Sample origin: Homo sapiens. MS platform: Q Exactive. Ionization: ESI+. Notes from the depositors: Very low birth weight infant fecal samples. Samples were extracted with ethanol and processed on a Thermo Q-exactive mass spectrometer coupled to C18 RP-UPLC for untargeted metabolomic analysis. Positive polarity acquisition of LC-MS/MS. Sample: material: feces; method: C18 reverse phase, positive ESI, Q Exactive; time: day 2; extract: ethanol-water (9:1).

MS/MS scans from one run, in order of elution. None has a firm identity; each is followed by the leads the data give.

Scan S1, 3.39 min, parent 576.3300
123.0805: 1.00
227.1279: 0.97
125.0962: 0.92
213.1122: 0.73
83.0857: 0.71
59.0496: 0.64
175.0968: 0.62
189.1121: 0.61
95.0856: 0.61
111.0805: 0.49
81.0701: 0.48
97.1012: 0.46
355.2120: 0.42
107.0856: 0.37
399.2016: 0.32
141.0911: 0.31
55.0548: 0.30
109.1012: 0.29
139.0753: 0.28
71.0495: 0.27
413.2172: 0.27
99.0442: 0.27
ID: Formula candidates: C28H51NO9P+ 0.52. Top candidate: [M+H]+ of C28H50NO9P. Assuming C28H51NO9P+: main product ions: 355.2120 C19H31O6+, 227.1279 C12H19O4+, 213.1122 C11H17O4+, 189.1121 C9H17O4+, 175.0968 C8H15O4+, 141.0911 C8H13O2+, 139.0753 C8H11O2+, 125.0962 C8H13O+, 123.0805 C8H11O+, 111.0805 C7H11O+, 109.1012 C8H13+, 107.0856 C8H11+, 99.0442 C5H7O2+, 97.1012 C7H13+, 95.0856 C7H11+, 83.0857 C6H11+, 81.0701 C6H9+, 71.0495 C4H7O+, 59.0496 C3H7O+, 55.0548 C4H7+.

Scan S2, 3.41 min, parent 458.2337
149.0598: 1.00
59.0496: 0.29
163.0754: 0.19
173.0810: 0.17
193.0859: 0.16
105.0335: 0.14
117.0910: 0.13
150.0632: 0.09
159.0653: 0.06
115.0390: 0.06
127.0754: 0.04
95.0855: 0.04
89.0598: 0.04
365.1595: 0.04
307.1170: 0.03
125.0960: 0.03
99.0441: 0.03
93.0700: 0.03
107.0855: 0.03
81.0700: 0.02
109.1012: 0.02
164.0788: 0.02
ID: Low-mass fragments fit 115.0390 C5H7O3+, 59.0496 C3H7O+. Formula candidates: C29H32NO4+ 0.48.

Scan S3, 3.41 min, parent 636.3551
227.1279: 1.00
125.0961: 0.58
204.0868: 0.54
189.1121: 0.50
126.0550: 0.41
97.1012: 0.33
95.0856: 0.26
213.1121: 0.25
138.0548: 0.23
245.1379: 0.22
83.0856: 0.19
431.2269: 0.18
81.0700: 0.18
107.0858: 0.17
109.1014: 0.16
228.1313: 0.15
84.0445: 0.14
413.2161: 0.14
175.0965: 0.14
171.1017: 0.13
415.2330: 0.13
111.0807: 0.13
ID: Ion formula probably C30H54NO13+. A better scan would help confirm this.
Peaks: m/z 81.0700 C6H9+ | m/z 83.0856 C6H11+ | m/z 95.0856 C7H11+ | m/z 97.1012 C7H13+ | m/z 107.0858 C8H11+ | m/z 109.1014 C8H13+ | m/z 111.0807 C7H11O+ | m/z 125.0961 C8H13O+ | m/z 171.1017 C9H15O3+ | m/z 175.0965 C8H15O4+ | m/z 189.1121 C9H17O4+ | m/z 204.0868 C8H14NO5+ | m/z 213.1121 C11H17O4+ | m/z 227.1279 C12H19O4+ | m/z 245.1379 C12H21O5+ | m/z 413.2161 C21H33O8+ | m/z 415.2330 C21H35O8+ | m/z 431.2269 C21H35O9+

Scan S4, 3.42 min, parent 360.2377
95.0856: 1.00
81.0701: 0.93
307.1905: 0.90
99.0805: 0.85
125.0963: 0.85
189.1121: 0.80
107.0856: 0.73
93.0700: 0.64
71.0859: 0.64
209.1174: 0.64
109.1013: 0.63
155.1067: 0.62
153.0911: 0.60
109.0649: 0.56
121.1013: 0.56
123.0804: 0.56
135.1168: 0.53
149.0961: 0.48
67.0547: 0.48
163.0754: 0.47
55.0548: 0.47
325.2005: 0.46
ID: A weak lead: FA 18:3;O4, C18H30O6, [M+NH4]+.
Peaks: m/z 55.0548 C4H7+ | m/z 67.0547 C5H7+ | m/z 71.0859 C5H11+ | m/z 81.0701 C6H9+ | m/z 93.0700 C7H9+ | m/z 95.0856 C7H11+ | m/z 99.0805 C6H11O+ | m/z 107.0856 C8H11+ | m/z 109.0649 C7H9O+ | m/z 109.1013 C8H13+ | m/z 121.1013 C9H13+ | m/z 123.0804 C8H11O+ | m/z 125.0963 C8H13O+ | m/z 135.1168 C10H15+ | m/z 149.0961 C10H13O+ | m/z 153.0911 C9H13O2+ | m/z 155.1067 C9H15O2+ | m/z 163.0754 C10H11O2+ | m/z 189.1121 C9H17O4+ | m/z 307.1905 C18H27O4+ | m/z 325.2005 C18H29O5+

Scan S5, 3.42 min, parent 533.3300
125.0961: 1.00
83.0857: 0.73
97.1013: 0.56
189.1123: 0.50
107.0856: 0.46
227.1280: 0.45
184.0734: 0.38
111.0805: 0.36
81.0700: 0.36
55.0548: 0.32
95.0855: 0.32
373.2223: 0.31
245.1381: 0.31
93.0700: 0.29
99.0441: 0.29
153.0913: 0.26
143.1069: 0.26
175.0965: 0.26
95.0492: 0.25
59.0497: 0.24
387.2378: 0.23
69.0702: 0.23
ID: Low-mass fragments fit 143.1069 C8H15O2+, 107.0856 C8H11+, 97.1013 C7H13+, 95.0855 C7H11+, 93.0700 C7H9+, 83.0857 C6H11+, 81.0700 C6H9+, 69.0702 C5H9+, 59.0497 C3H7O+, 55.0548 C4H7+.

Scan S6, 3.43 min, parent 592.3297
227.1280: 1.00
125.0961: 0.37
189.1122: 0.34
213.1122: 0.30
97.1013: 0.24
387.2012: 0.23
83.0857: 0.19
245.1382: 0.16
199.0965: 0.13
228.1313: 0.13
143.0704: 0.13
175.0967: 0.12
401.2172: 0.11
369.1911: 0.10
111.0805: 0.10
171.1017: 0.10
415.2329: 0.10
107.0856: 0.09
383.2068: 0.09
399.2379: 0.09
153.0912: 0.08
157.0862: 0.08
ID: Ion formula probably C28H50NO12+.
Peaks: m/z 83.0857 C6H11+ | m/z 97.1013 C7H13+ | m/z 107.0856 C8H11+ | m/z 111.0805 C7H11O+ | m/z 125.0961 C8H13O+ | m/z 143.0704 C7H11O3+ | m/z 153.0912 C9H13O2+ | m/z 157.0862 C8H13O3+ | m/z 171.1017 C9H15O3+ | m/z 175.0967 C8H15O4+ | m/z 189.1122 C9H17O4+ | m/z 199.0965 C10H15O4+ | m/z 213.1122 C11H17O4+ | m/z 227.1280 C12H19O4+ | m/z 245.1382 C12H21O5+ | m/z 369.1911 C19H29O7+ | m/z 383.2068 C20H31O7+ | m/z 387.2012 C19H31O8+ | m/z 399.2379 C21H35O7+ | m/z 401.2172 C20H33O8+ | m/z 415.2329 C21H35O8+

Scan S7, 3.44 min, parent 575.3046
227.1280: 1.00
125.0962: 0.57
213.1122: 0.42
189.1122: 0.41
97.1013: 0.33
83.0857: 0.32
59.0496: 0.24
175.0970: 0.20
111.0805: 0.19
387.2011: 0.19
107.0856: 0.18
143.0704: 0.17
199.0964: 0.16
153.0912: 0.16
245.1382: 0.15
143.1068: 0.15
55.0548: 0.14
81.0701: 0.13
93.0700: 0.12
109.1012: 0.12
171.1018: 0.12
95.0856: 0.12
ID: Ion formula probably C28H47O12+.
Peaks: m/z 55.0548 C4H7+ | m/z 59.0496 C3H7O+ | m/z 81.0701 C6H9+ | m/z 83.0857 C6H11+ | m/z 93.0700 C7H9+ | m/z 95.0856 C7H11+ | m/z 97.1013 C7H13+ | m/z 107.0856 C8H11+ | m/z 109.1012 C8H13+ | m/z 111.0805 C7H11O+ | m/z 125.0962 C8H13O+ | m/z 143.0704 C7H11O3+ | m/z 143.1068 C8H15O2+ | m/z 153.0912 C9H13O2+ | m/z 171.1018 C9H15O3+ | m/z 175.0970 C8H15O4+ | m/z 189.1122 C9H17O4+ | m/z 199.0964 C10H15O4+ | m/z 213.1122 C11H17O4+ | m/z 227.1280 C12H19O4+ | m/z 245.1382 C12H21O5+ | m/z 387.2011 C19H31O8+

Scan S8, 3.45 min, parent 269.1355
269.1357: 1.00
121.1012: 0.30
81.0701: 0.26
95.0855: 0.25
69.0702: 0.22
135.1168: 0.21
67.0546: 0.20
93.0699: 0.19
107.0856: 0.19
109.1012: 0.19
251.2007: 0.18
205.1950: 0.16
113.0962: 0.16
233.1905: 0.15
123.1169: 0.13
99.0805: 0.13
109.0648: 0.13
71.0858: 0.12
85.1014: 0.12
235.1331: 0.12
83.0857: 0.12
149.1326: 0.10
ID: Ion formula probably C12H22NaO5+. This spectrum alone may not be enough to confirm it.
Peaks: m/z 67.0546 C5H7+ | m/z 69.0702 C5H9+ | m/z 71.0858 C5H11+ | m/z 81.0701 C6H9+ | m/z 83.0857 C6H11+ | m/z 85.1014 C6H13+ | m/z 93.0699 C7H9+ | m/z 95.0855 C7H11+ | m/z 99.0805 C6H11O+ | m/z 107.0856 C8H11+ | m/z 109.0648 C7H9O+ | m/z 109.1012 C8H13+ | m/z 113.0962 C7H13O+ | m/z 121.1012 C9H13+ | m/z 123.1169 C9H15+ | m/z 135.1168 C10H15+ | m/z 149.1326 C11H17+ | m/z 269.1357 precursor

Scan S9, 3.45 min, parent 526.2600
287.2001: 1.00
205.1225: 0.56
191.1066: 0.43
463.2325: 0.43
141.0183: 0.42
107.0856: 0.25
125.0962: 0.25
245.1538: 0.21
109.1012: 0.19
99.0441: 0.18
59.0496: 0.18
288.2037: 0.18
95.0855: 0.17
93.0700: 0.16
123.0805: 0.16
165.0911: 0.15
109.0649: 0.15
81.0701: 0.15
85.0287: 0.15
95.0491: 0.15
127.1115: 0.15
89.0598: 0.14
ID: Low-mass fragments fit 109.1012 C8H13+, 107.0856 C8H11+, 95.0855 C7H11+, 93.0700 C7H9+, 89.0598 C4H9O2+, 85.0287 C4H5O2+, 81.0701 C6H9+, 59.0496 C3H7O+.

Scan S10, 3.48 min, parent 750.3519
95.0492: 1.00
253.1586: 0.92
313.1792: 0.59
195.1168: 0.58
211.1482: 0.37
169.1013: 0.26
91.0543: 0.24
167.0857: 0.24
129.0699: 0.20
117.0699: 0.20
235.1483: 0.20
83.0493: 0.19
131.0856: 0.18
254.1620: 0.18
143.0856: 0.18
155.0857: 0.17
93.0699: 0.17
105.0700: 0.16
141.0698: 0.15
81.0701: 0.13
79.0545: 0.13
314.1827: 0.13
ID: Likely formula C34H52O17 ([M+NH4]+, ion C34H56NO17+).
Peaks: m/z 79.0545 C6H7+ | m/z 81.0701 C6H9+ | m/z 83.0493 C5H7O+ | m/z 91.0543 C7H7+ | m/z 93.0699 C7H9+ | m/z 95.0492 C6H7O+ | m/z 105.0700 C8H9+ | m/z 117.0699 C9H9+ | m/z 129.0699 C10H9+ | m/z 131.0856 C10H11+ | m/z 141.0698 C11H9+ | m/z 143.0856 C11H11+ | m/z 155.0857 C12H11+ | m/z 167.0857 C13H11+ | m/z 169.1013 C13H13+ | m/z 195.1168 C15H15+ | m/z 211.1482 C16H19+ | m/z 235.1483 C18H19+ | m/z 253.1586 C18H21O+ | m/z 313.1792 C20H25O3+

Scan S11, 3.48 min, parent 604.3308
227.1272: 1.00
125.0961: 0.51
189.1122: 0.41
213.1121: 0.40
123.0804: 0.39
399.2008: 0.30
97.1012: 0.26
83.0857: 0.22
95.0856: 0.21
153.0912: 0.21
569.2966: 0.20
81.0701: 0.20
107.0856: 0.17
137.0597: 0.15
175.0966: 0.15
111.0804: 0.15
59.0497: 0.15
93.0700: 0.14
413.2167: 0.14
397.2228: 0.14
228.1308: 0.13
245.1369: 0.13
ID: Likely formula C29H46O12 ([M+NH4]+, ion C29H50NO12+). A better scan would help confirm this.
Peaks: m/z 59.0497 C3H7O+ | m/z 81.0701 C6H9+ | m/z 83.0857 C6H11+ | m/z 93.0700 C7H9+ | m/z 95.0856 C7H11+ | m/z 97.1012 C7H13+ | m/z 107.0856 C8H11+ | m/z 111.0804 C7H11O+ | m/z 123.0804 C8H11O+ | m/z 125.0961 C8H13O+ | m/z 137.0597 C8H9O2+ | m/z 153.0912 C9H13O2+ | m/z 175.0966 C8H15O4+ | m/z 189.1122 C9H17O4+ | m/z 213.1121 C11H17O4+ | m/z 227.1272 C12H19O4+ | m/z 397.2228 C21H33O7+ | m/z 399.2008 C20H31O8+ | m/z 413.2167 C21H33O8+ | m/z 569.2966 C29H45O11+

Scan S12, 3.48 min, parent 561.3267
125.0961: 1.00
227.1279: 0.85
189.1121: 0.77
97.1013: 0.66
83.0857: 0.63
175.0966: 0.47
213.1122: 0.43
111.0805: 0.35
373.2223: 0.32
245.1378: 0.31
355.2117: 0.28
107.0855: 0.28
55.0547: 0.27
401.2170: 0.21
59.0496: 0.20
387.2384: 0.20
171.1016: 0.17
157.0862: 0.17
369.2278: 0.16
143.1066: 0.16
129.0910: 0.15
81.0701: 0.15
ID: Ion formula probably C28H49O11+.
Peaks: m/z 55.0547 C4H7+ | m/z 59.0496 C3H7O+ | m/z 81.0701 C6H9+ | m/z 83.0857 C6H11+ | m/z 97.1013 C7H13+ | m/z 107.0855 C8H11+ | m/z 111.0805 C7H11O+ | m/z 125.0961 C8H13O+ | m/z 129.0910 C7H13O2+ | m/z 143.1066 C8H15O2+ | m/z 157.0862 C8H13O3+ | m/z 171.1016 C9H15O3+ | m/z 175.0966 C8H15O4+ | m/z 189.1121 C9H17O4+ | m/z 213.1122 C11H17O4+ | m/z 227.1279 C12H19O4+ | m/z 245.1378 C12H21O5+ | m/z 355.2117 C19H31O6+ | m/z 369.2278 C20H33O6+ | m/z 373.2223 C19H33O7+ | m/z 387.2384 C20H35O7+ | m/z 401.2170 C20H33O8+

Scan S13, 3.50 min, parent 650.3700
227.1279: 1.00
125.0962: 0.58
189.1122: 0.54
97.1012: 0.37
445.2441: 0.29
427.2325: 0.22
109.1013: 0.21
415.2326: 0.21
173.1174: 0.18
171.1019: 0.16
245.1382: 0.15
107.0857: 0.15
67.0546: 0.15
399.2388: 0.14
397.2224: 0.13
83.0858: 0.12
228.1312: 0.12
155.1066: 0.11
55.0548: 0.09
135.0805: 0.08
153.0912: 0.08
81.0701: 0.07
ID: Ion formula probably C31H56NO13+.
Peaks: m/z 55.0548 C4H7+ | m/z 67.0546 C5H7+ | m/z 81.0701 C6H9+ | m/z 83.0858 C6H11+ | m/z 97.1012 C7H13+ | m/z 107.0857 C8H11+ | m/z 109.1013 C8H13+ | m/z 125.0962 C8H13O+ | m/z 135.0805 C9H11O+ | m/z 153.0912 C9H13O2+ | m/z 155.1066 C9H15O2+ | m/z 171.1019 C9H15O3+ | m/z 173.1174 C9H17O3+ | m/z 189.1122 C9H17O4+ | m/z 227.1279 C12H19O4+ | m/z 245.1382 C12H21O5+ | m/z 397.2224 C21H33O7+ | m/z 399.2388 C21H35O7+ | m/z 415.2326 C21H35O8+ | m/z 427.2325 C22H35O8+ | m/z 445.2441 C22H37O9+

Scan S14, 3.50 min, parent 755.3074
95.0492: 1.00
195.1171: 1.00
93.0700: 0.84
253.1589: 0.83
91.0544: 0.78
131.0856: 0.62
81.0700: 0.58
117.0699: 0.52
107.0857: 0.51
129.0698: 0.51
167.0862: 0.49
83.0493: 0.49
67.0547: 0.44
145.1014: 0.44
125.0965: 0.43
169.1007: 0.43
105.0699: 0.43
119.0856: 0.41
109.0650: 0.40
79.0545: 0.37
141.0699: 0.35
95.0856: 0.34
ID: Ion formula probably C34H52NaO17+. This ion alone may not settle the call.
Peaks: m/z 67.0547 C5H7+ | m/z 79.0545 C6H7+ | m/z 81.0700 C6H9+ | m/z 83.0493 C5H7O+ | m/z 91.0544 C7H7+ | m/z 93.0700 C7H9+ | m/z 95.0492 C6H7O+ | m/z 95.0856 C7H11+ | m/z 105.0699 C8H9+ | m/z 107.0857 C8H11+ | m/z 109.0650 C7H9O+ | m/z 117.0699 C9H9+ | m/z 119.0856 C9H11+ | m/z 125.0965 C8H13O+ | m/z 129.0698 C10H9+ | m/z 131.0856 C10H11+ | m/z 141.0699 C11H9+ | m/z 145.1014 C11H13+ | m/z 167.0862 C13H11+ | m/z 169.1007 C13H13+ | m/z 195.1171 C15H15+ | m/z 253.1589 C18H21O+

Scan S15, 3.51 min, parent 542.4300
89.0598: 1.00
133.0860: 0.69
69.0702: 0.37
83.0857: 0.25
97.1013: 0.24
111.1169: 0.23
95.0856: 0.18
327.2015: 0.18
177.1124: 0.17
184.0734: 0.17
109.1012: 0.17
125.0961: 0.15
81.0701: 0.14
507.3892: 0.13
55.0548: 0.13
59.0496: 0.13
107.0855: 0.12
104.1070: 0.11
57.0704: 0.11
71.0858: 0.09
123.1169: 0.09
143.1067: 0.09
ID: Likely formula C27H56O9 ([M+NH4]+, ion C27H60NO9+). Likely class: Organooxygen compounds.
Candidates for C27H56O9 [M+NH4]+, with the chance of each: CCCCCCCCCCCC(O)COCCOCCOCCOCCOCCOCCOCCO (in silico): 9% | CCCCCCCCCCCCOCOCCOCCOCCOCCOCCOCCOCCO: 5% | not listed: 86%
Peaks: m/z 55.0548 C4H7+ | m/z 57.0704 C4H9+ | m/z 59.0496 C3H7O+ | m/z 69.0702 C5H9+ | m/z 71.0858 C5H11+ | m/z 81.0701 C6H9+ | m/z 83.0857 C6H11+ | m/z 89.0598 C4H9O2+ | m/z 95.0856 C7H11+ | m/z 97.1013 C7H13+ | m/z 107.0855 C8H11+ | m/z 109.1012 C8H13+ | m/z 111.1169 C8H15+ | m/z 123.1169 C9H15+ | m/z 125.0961 C8H13O+ | m/z 133.0860 C6H13O3+ | m/z 143.1067 C8H15O2+ | m/z 177.1124 C8H17O4+ | m/z 184.0734 C9H12O4+• | m/z 327.2015 C14H31O8+ | m/z 507.3892 C27H55O8+

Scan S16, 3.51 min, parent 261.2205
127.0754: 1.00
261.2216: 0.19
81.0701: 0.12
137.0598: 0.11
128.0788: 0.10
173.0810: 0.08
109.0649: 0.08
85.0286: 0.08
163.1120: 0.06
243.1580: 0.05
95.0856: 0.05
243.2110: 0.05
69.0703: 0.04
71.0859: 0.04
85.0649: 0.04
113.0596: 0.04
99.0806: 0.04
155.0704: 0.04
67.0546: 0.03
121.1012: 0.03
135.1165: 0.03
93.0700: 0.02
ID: Ion formula C18H29O+; adduct and structure open. A better scan would help confirm this. Some main peaks are unassigned, so the spectrum may be mixed.

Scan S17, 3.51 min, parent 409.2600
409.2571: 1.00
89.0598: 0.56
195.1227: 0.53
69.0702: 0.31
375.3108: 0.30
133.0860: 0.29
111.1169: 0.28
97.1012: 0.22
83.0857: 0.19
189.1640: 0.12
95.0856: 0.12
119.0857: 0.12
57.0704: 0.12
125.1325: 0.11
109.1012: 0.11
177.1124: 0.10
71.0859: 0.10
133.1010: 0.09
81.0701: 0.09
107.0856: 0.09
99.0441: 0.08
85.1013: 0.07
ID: Low-mass fragments fit 133.1010 C10H13+, 125.1325 C9H17+, 119.0857 C9H11+, 111.1169 C8H15+, 109.1012 C8H13+, 107.0856 C8H11+, 97.1012 C7H13+, 95.0856 C7H11+, 89.0598 C4H9O2+, 85.1013 C6H13+, 83.0857 C6H11+, 81.0701 C6H9+, 71.0859 C5H11+, 69.0702 C5H9+, 57.0704 C4H9+. Formula candidates: C23H37O6+ 0.32.

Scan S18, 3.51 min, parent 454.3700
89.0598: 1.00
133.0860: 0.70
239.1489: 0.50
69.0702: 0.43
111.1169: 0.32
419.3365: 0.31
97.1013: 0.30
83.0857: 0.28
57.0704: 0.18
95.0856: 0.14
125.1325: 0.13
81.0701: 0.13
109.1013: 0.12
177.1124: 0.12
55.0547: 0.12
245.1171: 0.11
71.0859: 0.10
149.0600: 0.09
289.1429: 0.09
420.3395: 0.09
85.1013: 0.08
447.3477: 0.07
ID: Low-mass fragments fit 125.1325 C9H17+, 111.1169 C8H15+, 109.1013 C8H13+, 97.1013 C7H13+, 95.0856 C7H11+, 89.0598 C4H9O2+, 85.1013 C6H13+, 83.0857 C6H11+, 81.0701 C6H9+, 71.0859 C5H11+, 69.0702 C5H9+, 57.0704 C4H9+, 55.0547 C4H7+.

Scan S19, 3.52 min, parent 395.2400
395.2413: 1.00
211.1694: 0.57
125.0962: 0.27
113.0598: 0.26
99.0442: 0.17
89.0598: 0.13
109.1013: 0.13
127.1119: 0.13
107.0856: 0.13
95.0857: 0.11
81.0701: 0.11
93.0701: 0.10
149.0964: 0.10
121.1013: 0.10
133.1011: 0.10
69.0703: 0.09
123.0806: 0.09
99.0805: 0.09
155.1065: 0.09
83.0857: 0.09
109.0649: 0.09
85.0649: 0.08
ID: Low-mass fragments fit 149.0964 C10H13O+, 133.1011 C10H13+, 123.0806 C8H11O+, 121.1013 C9H13+, 109.1013 C8H13+, 107.0856 C8H11+, 95.0857 C7H11+, 93.0701 C7H9+, 89.0598 C4H9O2+, 83.0857 C6H11+, 81.0701 C6H9+, 69.0703 C5H9+. Formula candidates: C20H36NaO6+ 0.13.

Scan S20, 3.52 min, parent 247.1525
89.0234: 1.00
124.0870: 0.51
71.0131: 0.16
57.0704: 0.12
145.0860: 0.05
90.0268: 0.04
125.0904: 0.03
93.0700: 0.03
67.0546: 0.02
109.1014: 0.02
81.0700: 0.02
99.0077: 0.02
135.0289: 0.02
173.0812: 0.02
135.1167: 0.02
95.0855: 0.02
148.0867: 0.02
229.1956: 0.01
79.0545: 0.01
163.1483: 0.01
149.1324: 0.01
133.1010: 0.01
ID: [M+H]+ of C12H22O5; best candidate, uncertain: dibutyl (s)-malate, CCCCOC(=O)CC(O)C(=O)OCCCC. Likely class: Hydroxy acids and derivatives.
Candidates for C12H22O5 [M+H]+, with the chance of each: dibutyl (s)-malate, CCCCOC(=O)CC(O)C(=O)OCCCC: 67% | not listed: 33%
Peaks: m/z 57.0704 C4H9+ | m/z 71.0131 C3H3O2+ | m/z 89.0234 C3H5O3+ | m/z 145.0860 C7H13O3+

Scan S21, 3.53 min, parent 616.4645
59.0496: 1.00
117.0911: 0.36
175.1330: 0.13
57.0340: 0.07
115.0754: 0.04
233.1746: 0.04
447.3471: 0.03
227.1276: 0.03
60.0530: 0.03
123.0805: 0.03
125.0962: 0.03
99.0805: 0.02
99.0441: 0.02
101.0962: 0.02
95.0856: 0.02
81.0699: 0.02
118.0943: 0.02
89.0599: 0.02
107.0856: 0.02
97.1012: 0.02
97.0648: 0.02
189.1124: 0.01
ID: [M+NH4]+ of C30H62O11, probably PPG (10), CC(O)COC(C)COC(C)COC(C)COC(C)COC(C)COC(C)COC(C)COC(C)COC(C)CO. Likely class: Organooxygen compounds.
Candidates for C30H62O11 [M+NH4]+, with the chance of each: PPG (10), CC(O)COC(C)COC(C)COC(C)COC(C)COC(C)COC(C)COC(C)COC(C)COC(C)CO: 80% | CC(O)COC(C)COC(C)COC(C)COC(C)COCC(C)OCC(C)OCC(C)OCC(C)OCC(C)O: 6% | not listed: 14%
Peaks: m/z 57.0340 C3H5O+ | m/z 59.0496 C3H7O+ | m/z 115.0754 C6H11O2+ | m/z 117.0911 C6H13O2+ | m/z 175.1330 C9H19O3+ | m/z 233.1746 C12H25O4+

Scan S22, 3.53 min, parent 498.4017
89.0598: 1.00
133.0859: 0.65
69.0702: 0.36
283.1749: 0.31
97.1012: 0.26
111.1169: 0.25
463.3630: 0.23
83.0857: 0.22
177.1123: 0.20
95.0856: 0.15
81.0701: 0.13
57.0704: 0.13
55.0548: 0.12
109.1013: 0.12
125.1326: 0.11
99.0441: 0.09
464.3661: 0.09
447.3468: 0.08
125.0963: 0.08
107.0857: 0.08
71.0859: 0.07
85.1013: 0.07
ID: Tentatively CCCCCCCCCCCOCCOCCOCCOCCOCCOCCOCCO or a related isomer (C25H52O8, [M+NH4]+).
Candidates for C25H52O8 [M+NH4]+, with the chance of each: CCCCCCCCCCCC(O)COCCOCCOCCOCCOCCOCCO (in silico): 10% | CCCCCCCCCCCOCCOCCOCCOCCOCCOCCOCCO: 4% | not listed: 86%
Peaks: m/z 55.0548 C4H7+ | m/z 57.0704 C4H9+ | m/z 69.0702 C5H9+ | m/z 71.0859 C5H11+ | m/z 81.0701 C6H9+ | m/z 83.0857 C6H11+ | m/z 85.1013 C6H13+ | m/z 89.0598 C4H9O2+ | m/z 95.0856 C7H11+ | m/z 97.1012 C7H13+ | m/z 99.0441 C5H7O2+ | m/z 107.0857 C8H11+ | m/z 109.1013 C8H13+ | m/z 111.1169 C8H15+ | m/z 125.0963 C8H13O+ | m/z 125.1326 C9H17+ | m/z 133.0859 C6H13O3+ | m/z 177.1123 C8H17O4+ | m/z 283.1749 C12H27O7+ | m/z 463.3630 C25H51O7+
